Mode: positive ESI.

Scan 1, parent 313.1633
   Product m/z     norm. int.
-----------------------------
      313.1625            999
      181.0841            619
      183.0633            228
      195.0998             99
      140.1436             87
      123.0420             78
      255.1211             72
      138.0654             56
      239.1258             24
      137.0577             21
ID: Ion C14H26NaO6+, likely [M+Na]+ of C14H26O6; structure open. Estimated probability 0.87. RT = 4.0 min.
Assigned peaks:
123.0420: C5H8NaO2+
181.0841: C8H14NaO3+
183.0633: C7H12NaO4+
195.0998: C9H16NaO3+
255.1211: C11H20NaO5+ (loss of C3H6O)
313.1625: C14H26NaO6+ (precursor)

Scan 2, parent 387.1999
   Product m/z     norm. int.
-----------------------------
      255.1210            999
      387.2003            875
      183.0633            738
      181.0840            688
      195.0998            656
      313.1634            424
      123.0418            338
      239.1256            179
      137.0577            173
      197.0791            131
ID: Ion C17H32NaO8+, likely [M+Na]+ of C17H32O8; structure open. Estimated probability 0.86. RT = 4.1 min.
Assigned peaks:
123.0418: C5H8NaO2+
137.0577: C6H10NaO2+
181.0840: C8H14NaO3+
183.0633: C7H12NaO4+
195.0998: C9H16NaO3+
197.0791: C8H14NaO4+
239.1256: C11H20NaO4+
255.1210: C11H20NaO5+
313.1634: C14H26NaO6+ (loss of C3H6O2)
387.2003: C17H32NaO8+ (precursor)

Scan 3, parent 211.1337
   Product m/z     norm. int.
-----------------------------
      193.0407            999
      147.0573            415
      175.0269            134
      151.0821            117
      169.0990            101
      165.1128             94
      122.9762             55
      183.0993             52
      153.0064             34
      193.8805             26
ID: Ion formula C12H19O3+; adduct and structure open. A better scan would help confirm this. Some main peaks are unassigned, so the spectrum may be mixed. RT = 4.1 min

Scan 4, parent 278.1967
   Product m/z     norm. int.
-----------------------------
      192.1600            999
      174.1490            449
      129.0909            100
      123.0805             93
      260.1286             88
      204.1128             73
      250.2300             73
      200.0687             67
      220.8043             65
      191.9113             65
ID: Ion formula probably C13H28NO5+. Estimated probability 0.53. RT = 4.2 min.
Assigned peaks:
123.0805: C8H11O+
129.0909: C7H13O2+
174.1490: C9H20NO2+
192.1600: C9H22NO3+ (loss of C4H6O2)

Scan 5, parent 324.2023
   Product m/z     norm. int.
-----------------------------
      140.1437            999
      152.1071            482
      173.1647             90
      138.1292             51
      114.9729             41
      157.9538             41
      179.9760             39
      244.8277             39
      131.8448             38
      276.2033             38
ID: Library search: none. Candidate ion formulas, none certain: C14H30NO7+, score 0.16. Small ions: 140.1437 C9H18N+. RT = 4.2 min

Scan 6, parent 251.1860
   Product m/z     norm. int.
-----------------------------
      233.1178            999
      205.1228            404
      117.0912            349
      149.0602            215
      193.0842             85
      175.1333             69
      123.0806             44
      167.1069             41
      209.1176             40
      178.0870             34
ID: Ion formula probably C12H27O5+. Some main peaks are unassigned, so the spectrum may be mixed. RT = 4.3 min

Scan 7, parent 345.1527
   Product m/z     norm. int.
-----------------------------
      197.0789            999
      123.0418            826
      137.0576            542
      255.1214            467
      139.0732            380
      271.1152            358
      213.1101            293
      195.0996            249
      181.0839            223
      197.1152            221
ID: Ion C14H26NaO8+, likely [M+Na]+ of C14H26O8; structure open. Estimated probability 0.77. RT = 4.4 min.
Assigned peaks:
123.0418: C5H8NaO2+
137.0576: C6H10NaO2+
139.0732: C6H12NaO2+
181.0839: C8H14NaO3+
195.0996: C9H16NaO3+
197.0789: C8H14NaO4+
197.1152: C9H18NaO3+
213.1101: C9H18NaO4+
255.1214: C11H20NaO5+ (loss of C3H6O3)
271.1152: C11H20NaO6+ (loss of C3H6O2)

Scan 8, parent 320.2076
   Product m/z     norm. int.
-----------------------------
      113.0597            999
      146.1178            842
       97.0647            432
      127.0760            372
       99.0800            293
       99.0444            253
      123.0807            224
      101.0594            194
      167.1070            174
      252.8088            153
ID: Ion formula probably C15H30NO6+. Estimated probability 0.89. RT = 4.4 min.
Assigned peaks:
97.0647: C6H9O+
99.0444: C5H7O2+
99.0800: C6H11O+
101.0594: C5H9O2+
113.0597: C6H9O2+
123.0807: C8H11O+
127.0760: C7H11O2+
167.1070: C10H15O2+

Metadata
Organism: Homo sapiens
Instrument: LTQ Orbitrap Velos
Preparation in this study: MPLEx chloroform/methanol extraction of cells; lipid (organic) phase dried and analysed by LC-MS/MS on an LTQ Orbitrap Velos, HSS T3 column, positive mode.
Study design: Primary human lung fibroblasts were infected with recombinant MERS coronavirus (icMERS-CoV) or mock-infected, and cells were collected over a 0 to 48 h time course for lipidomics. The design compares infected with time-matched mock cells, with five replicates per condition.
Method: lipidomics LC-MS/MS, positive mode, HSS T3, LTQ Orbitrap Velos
Treatment: mock infection (no virus)
Material: primary lung fibroblasts
Time: 48 h
Title: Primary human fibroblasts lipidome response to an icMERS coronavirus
